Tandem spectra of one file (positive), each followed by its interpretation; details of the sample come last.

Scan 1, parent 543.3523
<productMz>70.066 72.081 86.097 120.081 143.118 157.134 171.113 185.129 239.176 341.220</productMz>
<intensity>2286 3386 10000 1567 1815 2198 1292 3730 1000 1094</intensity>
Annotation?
Small ions: 171.113 C8H15N2O2+, 157.134 C8H17N2O+, 143.118 C7H15N2O+, 120.081 C8H10N+, 86.097 C5H12N+, 72.081 C4H10N+, 70.066 C4H8N+. Commonly read as 120.081 (phenylalanine immonium), 86.097 (leucine or isoleucine immonium), 70.066 (proline immonium), though other structures fit. It comes off at 2.7 min.

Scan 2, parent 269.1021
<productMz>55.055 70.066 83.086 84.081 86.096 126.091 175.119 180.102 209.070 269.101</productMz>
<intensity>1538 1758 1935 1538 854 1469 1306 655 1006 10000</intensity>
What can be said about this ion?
Small ions: 126.091 C7H12NO+, 86.096 C5H12N+, 84.081 C5H10N+, 83.086 C6H11+, 70.066 C4H8N+, 55.055 C4H7+. Commonly read as 86.096 (leucine or isoleucine immonium), 84.081 (lysine or pipecolate immonium), 70.066 (proline immonium), though other structures fit. It comes off at 2.7 min.

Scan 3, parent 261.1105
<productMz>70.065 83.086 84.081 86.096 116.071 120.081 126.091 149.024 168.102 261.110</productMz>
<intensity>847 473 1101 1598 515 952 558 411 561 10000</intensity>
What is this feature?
Small ions: 168.102 C9H14NO2+, 126.091 C7H12NO+, 120.081 C8H10N+, 116.071 C5H10NO2+, 86.096 C5H12N+, 84.081 C5H10N+, 83.086 C6H11+, 70.065 C4H8N+. Commonly read as 120.081 (phenylalanine immonium), 86.096 (leucine or isoleucine immonium), 84.081 (lysine or pipecolate immonium), though other structures fit. It comes off at 2.8 min.

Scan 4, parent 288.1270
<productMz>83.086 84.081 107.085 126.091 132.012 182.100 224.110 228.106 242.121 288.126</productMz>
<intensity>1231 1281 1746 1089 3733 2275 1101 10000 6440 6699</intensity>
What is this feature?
Ion C13H22NO4S+, likely [M+H]+ of C13H21NO4S; structure open. Class: Carboxylic acids and derivatives. It comes off at 2.8 min.
Peak formulas, by exact mass: 288.126 = C13H22NO4S+ (precursor) | 242.121 = C12H20NO2S+ (CH2O2 lost) | 228.106 = C11H18NO2S+ (C2H4O2 lost) | 224.110 = C12H18NOS+ (CH2O2 + H2O lost) | 182.100 = C10H16NS+ | 132.012 = C4H6NO2S+ | 126.091 = C7H12NO+ | 107.085 = C8H11+ | 84.081 = C5H10N+ | 83.086 = C6H11+

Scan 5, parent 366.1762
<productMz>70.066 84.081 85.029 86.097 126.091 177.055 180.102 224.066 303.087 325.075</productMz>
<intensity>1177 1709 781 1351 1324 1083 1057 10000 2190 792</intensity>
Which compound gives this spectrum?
Small ions: 126.091 C7H12NO+, 86.097 C5H12N+, 85.029 C4H5O2+, 84.081 C5H10N+, 70.066 C4H8N+. Commonly read as 84.081 (lysine or pipecolate immonium), though other structures fit. It comes off at 3.0 min.

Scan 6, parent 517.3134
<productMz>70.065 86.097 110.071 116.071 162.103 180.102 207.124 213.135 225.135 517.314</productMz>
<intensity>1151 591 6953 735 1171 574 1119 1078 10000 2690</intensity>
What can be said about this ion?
Small ions: 162.103 C9H12N3+, 116.071 C5H10NO2+, 110.071 C5H8N3+, 86.097 C5H12N+, 70.065 C4H8N+. Commonly read as 110.071 (histidine immonium), though other structures fit. Candidate ion formulas, none certain: C26H41N6O5+ 0.11. It comes off at 3.0 min.

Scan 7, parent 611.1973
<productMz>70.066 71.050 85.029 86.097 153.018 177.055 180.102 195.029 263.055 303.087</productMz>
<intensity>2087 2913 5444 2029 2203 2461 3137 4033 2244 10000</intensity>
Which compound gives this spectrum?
Small ions: 86.097 C5H12N+, 85.029 C4H5O2+, 71.050 C4H7O+, 70.066 C4H8N+. Commonly read as 86.097 (leucine or isoleucine immonium), 70.066 (proline immonium), though other structures fit. It comes off at 3.0 min.

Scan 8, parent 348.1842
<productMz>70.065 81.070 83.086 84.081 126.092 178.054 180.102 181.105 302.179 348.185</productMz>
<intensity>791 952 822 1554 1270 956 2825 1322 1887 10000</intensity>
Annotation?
Precursor loses CH2O2 to 302.179. Small ions: 126.092 C7H12NO+, 84.081 C5H10N+, 83.086 C6H11+, 81.070 C6H9+, 70.065 C4H8N+. Commonly read as 84.081 (lysine or pipecolate immonium), 70.065 (proline immonium), though other structures fit. It comes off at 3.0 min.

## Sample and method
Sample origin: Homo sapiens
Mass spectrometer: Q Exactive
Run details: time: 14 days before diet; material: feces; treatment: Rox diet; clinical group: rheumatoid arthritis
Dataset: Pilot Data - Human Rheumatoid arthritis
